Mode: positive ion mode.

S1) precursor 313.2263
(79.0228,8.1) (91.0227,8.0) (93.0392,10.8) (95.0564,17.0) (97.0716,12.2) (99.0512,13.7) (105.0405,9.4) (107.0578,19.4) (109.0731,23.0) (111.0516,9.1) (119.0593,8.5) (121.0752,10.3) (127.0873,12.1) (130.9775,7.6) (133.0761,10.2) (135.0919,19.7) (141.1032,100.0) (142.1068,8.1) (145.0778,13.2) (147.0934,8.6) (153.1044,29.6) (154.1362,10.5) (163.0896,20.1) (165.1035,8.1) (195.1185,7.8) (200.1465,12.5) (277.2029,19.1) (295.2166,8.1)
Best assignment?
Fragments with one fitting formula: 135.0919 C8H11N2+, 133.0761 C8H9N2+. Retention time: 4.1 min.

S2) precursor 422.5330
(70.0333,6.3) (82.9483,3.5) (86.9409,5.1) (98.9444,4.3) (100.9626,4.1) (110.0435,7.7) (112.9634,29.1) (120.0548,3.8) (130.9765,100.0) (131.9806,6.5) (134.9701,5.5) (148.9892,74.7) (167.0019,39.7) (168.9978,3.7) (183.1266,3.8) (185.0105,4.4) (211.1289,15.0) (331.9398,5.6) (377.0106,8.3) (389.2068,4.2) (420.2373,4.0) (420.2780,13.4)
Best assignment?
Likely inorganic or metal-containing ion. Retention time: 4.8 min.

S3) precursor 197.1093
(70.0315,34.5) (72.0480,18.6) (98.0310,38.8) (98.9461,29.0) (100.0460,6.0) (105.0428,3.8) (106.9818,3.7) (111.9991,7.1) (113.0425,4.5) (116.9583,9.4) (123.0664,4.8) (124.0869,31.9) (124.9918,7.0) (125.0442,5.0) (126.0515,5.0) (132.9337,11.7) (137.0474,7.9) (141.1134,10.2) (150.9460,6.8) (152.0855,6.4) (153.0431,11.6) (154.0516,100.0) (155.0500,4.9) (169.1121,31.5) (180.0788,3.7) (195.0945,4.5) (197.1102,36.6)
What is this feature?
No annotation. Retention time: 3.9 min.

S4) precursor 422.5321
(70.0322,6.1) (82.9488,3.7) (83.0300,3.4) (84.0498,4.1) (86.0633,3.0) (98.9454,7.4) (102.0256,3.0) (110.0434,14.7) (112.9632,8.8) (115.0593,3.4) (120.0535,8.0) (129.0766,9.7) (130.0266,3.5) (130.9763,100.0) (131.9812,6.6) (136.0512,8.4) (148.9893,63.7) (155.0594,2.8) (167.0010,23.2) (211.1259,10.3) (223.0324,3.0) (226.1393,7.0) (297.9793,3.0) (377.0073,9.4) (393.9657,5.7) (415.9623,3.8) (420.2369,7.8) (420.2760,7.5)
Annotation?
Likely inorganic or metal-containing ion. Retention time: 4.0 min.

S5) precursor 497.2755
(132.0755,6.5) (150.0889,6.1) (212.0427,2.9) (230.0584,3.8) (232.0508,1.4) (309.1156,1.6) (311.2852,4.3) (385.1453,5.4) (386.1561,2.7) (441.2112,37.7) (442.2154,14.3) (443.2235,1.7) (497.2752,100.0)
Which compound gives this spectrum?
Tentative composition C26H34N8NaO+. This scan alone may not settle the call. Retention time: 5.7 min.
Peaks:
150.0889: C7H13NNaO+
441.2112: C22H26N8NaO+ (loss of C4H8)
497.2752: C26H34N8NaO+ (precursor)

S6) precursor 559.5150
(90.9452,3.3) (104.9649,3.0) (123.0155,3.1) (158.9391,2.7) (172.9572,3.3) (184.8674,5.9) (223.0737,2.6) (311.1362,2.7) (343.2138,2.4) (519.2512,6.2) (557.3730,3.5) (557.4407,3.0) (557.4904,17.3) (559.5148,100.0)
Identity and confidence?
Likely inorganic or metal-containing ion. This scan alone may not settle the call. Retention time: 7.6 min.

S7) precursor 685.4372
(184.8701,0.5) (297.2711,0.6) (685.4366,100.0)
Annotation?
[M+Na]+ of C42H63O4P; probably Tris(2,4-di-tert-butylphenyl)phosphate, CC(C)(C)c1ccc(OP(=O)(Oc2ccc(C(C)(C)C)cc2C(C)(C)C)Oc2ccc(C(C)(C)C)cc2C(C)(C)C)c(C(C)(C)C)c1 or a near isomer. This ion alone may not settle the call. Retention time: 7.1 min.

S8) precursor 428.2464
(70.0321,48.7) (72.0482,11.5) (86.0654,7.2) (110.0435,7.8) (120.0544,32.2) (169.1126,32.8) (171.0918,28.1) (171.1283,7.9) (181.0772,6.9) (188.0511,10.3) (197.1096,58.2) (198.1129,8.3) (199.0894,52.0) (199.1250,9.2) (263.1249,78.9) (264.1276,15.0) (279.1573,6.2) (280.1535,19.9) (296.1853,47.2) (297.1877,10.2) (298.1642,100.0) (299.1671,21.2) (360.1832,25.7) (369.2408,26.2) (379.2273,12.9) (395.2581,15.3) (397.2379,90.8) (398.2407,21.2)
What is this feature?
Mass differences fit C5H8 to 360.1832. Fragments with one fitting formula: 171.0918 C11H11N2+. Retention time: 3.3 min.

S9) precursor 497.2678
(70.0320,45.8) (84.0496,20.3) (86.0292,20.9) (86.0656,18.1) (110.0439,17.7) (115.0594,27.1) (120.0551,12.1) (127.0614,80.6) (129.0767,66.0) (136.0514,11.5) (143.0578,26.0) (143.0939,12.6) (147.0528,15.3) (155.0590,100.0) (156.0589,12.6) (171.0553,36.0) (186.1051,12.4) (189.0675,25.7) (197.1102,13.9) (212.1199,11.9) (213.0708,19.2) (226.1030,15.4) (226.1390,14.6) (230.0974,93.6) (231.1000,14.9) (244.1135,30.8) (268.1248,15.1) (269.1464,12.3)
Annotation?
No annotation. Retention time: 2.3 min.

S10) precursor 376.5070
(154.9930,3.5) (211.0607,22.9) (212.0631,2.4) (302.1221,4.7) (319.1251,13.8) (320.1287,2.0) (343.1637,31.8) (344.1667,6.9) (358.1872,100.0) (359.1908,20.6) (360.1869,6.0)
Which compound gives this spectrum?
Likely inorganic or metal-containing ion. This scan alone may not settle the call. Retention time: 4.6 min.

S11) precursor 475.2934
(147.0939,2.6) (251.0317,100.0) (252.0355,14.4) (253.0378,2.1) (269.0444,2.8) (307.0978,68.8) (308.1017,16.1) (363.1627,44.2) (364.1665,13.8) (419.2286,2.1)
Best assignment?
Tentative composition C26H35N8O+. This ion alone may not settle the call. Some main peaks are unassigned, so the spectrum may be mixed. Retention time: 5.7 min.

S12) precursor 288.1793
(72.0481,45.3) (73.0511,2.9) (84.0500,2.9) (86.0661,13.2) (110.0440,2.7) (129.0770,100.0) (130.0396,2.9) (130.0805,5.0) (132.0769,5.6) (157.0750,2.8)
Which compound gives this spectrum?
Reads as magnesium adduct ion (MgC13H28O5+). Retention time: 2.2 min.

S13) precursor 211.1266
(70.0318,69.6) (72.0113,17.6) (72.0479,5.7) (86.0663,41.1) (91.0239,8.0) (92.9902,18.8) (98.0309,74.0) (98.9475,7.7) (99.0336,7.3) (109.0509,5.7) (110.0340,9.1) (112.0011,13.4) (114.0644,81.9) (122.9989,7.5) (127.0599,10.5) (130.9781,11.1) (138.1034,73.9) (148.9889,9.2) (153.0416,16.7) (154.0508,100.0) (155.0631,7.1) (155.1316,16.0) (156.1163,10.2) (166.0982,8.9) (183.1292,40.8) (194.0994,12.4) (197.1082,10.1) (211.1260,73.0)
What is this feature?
Mass differences fit NH3 to 194.0994. Retention time: 4.5 min.

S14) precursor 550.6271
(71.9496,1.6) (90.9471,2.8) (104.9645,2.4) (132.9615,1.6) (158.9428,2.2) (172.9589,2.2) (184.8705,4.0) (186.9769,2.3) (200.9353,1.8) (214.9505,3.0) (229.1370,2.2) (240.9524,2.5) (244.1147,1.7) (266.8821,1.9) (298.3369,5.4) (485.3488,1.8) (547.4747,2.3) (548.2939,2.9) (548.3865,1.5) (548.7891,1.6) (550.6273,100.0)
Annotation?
Likely inorganic or metal-containing ion. Retention time: 7.6 min.

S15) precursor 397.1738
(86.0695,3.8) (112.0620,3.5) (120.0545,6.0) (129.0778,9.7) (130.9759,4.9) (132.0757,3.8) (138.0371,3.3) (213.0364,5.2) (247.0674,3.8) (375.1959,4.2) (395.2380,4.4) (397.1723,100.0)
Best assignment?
Tentative composition C20H26N2NaO5+. This scan alone may not settle the call. Retention time: 4.6 min.

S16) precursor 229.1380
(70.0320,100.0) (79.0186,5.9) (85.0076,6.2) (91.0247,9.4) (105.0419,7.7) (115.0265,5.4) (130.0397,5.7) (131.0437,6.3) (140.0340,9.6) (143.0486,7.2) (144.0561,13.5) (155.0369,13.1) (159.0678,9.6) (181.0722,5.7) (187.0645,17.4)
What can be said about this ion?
Not annotated. Retention time: 2.8 min.

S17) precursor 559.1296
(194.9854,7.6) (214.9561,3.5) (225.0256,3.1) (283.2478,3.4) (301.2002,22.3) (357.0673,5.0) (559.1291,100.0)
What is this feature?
Tentative composition C26H25ClN6NaO3S+. This scan alone may not settle the call. Retention time: 6.2 min.

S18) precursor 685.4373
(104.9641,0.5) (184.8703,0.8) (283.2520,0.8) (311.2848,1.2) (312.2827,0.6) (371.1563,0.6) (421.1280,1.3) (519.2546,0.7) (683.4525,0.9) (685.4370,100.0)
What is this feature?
Composition C42H63NaO4P+; not identified further. This ion alone may not settle the call. Retention time: 6.9 min.

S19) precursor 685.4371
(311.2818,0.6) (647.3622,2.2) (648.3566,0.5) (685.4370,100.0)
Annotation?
Tentative composition C42H63NaO4P+. This ion alone may not settle the call. Retention time: 7.7 min.

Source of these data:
Organism or sample type: Staphylococcus sp.
Instrument: impact HD
Sample metadata: material: culture extract of skin isolate; extract: SPE HLB, 100% MeOH elution; medium: TSB; setting: human skin isolate
Study: Human Skin Microbiome Isolates
Tags: Microorganisms, Human skin, Skin isolates, Skin microbiome
